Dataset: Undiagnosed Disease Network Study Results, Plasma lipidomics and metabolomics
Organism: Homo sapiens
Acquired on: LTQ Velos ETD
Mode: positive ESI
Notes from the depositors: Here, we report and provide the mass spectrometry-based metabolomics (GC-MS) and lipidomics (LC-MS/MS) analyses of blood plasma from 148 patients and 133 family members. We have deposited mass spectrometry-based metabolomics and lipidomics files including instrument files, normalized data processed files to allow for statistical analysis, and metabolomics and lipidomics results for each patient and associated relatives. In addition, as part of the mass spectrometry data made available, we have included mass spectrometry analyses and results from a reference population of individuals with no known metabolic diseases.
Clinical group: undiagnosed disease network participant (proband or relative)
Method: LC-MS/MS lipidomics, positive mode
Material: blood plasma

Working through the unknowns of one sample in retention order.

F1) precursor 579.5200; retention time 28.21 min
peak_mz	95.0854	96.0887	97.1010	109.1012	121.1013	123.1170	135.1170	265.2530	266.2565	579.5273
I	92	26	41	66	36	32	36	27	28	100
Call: Low-mass fragments fit 135.1170 C10H15+, 123.1170 C9H15+, 121.1013 C9H13+, 109.1012 C8H13+, 97.1010 C7H13+, 95.0854 C7H11+. No formula scored well. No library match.

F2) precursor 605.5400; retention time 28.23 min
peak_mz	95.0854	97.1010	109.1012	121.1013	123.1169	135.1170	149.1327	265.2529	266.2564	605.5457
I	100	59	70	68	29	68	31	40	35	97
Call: Low-mass fragments fit 149.1327 C11H17+, 135.1170 C10H15+, 123.1169 C9H15+, 121.1013 C9H13+, 109.1012 C8H13+, 97.1010 C7H13+, 95.0854 C7H11+. Tentative formulas, best first: C41H69N2O+, score 0.20. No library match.

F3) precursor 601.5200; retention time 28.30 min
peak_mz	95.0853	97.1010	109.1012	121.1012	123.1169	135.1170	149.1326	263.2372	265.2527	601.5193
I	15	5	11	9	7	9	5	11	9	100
ion	C7H11+	C7H13+	C8H13+	C9H13+	C9H15+	C10H15+	C11H17+	C18H31O+	C18H33O+	precursor
Call: Ion C39H69O4+, likely [M+H-H2O]+ of C39H70O5; structure open. (p = 0.85)

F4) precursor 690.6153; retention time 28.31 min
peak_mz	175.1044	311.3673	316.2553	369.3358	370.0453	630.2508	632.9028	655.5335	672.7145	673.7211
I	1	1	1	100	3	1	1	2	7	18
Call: Best ion formula, uncertain: C47H80NO2+. This scan alone may not settle the call.

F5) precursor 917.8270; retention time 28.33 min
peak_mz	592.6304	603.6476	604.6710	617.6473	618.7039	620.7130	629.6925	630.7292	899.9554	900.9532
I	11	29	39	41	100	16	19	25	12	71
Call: Best ion formula, uncertain: C57H109N2O6+. This ion alone may not settle the call.

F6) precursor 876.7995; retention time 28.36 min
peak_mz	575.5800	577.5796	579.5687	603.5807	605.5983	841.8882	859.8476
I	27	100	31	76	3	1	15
ion	-	-	C38H75O3+	-	-	-	-
Call: Composition C55H106NO6+; not identified further. Likely class: Glycerolipids. This scan alone may not settle the call. (p = 0.98)

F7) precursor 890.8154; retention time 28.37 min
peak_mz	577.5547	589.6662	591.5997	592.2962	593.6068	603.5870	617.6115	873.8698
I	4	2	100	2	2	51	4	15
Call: Composition C56H108NO6+; not identified further. This scan alone may not settle the call.

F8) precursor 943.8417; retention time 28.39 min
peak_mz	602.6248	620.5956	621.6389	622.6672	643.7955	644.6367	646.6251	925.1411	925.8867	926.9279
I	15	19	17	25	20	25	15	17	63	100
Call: Best ion formula, uncertain: C59H111N2O6+. This ion alone may not settle the call.

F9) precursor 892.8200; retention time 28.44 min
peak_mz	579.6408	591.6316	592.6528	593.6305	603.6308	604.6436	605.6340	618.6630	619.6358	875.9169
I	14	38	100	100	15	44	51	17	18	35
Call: Best ion formula, uncertain: C56H108NO6+. The selected precursor is its M+2 isotope peak.

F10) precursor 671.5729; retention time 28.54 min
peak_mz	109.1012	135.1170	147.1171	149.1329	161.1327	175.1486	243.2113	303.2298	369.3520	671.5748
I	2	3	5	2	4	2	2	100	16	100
ion	-	-	C11H15+	-	C12H17+	-	-	C18H32NaO2+	C27H45+	precursor
Call: Tentatively the lipid CE 18:2 (C45H76O2, [M+Na]+). (p = 0.58)

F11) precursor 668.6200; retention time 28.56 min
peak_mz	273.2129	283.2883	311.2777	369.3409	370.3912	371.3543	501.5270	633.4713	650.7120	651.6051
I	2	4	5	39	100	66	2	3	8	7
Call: Best ion formula, uncertain: C41H82NO5+. This scan alone may not settle the call.

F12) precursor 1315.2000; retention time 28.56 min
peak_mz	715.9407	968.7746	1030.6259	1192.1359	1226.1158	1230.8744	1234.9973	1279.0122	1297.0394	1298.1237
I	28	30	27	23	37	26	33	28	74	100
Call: Composition C90H156NO4+; not identified further. This ion alone may not settle the call.

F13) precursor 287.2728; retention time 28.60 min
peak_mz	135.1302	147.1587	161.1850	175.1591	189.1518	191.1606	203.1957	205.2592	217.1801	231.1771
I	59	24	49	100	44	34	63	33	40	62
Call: Composition C21H35+; not identified further. This scan alone may not settle the call. Much of the strong signal is not assigned to this ion.

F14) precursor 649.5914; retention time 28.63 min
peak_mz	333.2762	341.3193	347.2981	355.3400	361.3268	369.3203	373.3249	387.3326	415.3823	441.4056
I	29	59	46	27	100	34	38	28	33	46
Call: Best ion formula, uncertain: C45H77O2+. This scan alone may not settle the call.

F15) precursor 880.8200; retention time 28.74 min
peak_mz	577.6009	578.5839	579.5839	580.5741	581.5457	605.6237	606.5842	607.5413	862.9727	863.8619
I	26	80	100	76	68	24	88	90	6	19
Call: Best ion formula, uncertain: C55H108NO6+. The selected precursor is its M+2 isotope peak.
